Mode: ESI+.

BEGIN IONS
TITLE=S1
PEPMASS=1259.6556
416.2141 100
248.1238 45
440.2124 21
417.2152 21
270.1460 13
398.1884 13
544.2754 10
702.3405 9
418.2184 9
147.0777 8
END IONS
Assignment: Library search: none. Formula: undetermined. RT 342 s.

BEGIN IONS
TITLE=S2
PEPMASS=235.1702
179.1061 100 C11H15O2+ loss of C4H8
235.1681 78 C15H23O2+ (precursor)
180.1076 21
163.0743 12 C10H11O2+ loss of C5H12
107.0477 7 C7H7O+ loss of C8H16O
107.0883 6
219.1301 5
END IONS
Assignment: [M+H]+ of C15H22O2, probably 3,5-Ditert-butyl-4-hydroxybenzaldehyde, CC(C)(C)c1cc(C=O)cc(C(C)(C)C)c1O. (p = 0.89). RT 385 s.
Ranked candidates for C15H22O2 [M+H]+: 3,5-Ditert-butyl-4-hydroxybenzaldehyde, CC(C)(C)c1cc(C=O)cc(C(C)(C)C)c1O, p=0.89 | 3,5-Di-tert-butylsalicylaldehyde, CC(C)(C)c1cc(C=O)c(O)c(C(C)(C)C)c1, p=0.05 | none of these, p=0.06

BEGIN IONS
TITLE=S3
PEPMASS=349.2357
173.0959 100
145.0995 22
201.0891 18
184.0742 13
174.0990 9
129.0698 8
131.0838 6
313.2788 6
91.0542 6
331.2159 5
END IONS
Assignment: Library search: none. Formula: undetermined. Fragments with one fitting formula: 129.0698 C10H9+, 91.0542 C7H7+. RT 465 s.

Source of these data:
Sample origin: Homo sapiens
MS platform: maXis
Study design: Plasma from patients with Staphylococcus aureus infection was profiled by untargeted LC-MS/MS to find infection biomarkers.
Material: plasma
Dataset: S aureus infection biomarkers
